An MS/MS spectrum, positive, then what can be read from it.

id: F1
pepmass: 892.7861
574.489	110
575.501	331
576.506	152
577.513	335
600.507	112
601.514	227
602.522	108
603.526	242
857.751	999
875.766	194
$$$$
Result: Tentative composition C55H104NO7+. The selected precursor is its M+2 isotope peak. tR 9.2 min.

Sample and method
Source: Rattus norvegicus
Study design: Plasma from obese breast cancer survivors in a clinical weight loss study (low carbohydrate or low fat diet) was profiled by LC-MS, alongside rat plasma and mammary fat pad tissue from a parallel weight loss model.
Method: QTOF positive mode
Material: mammary gland fat pad
Dataset: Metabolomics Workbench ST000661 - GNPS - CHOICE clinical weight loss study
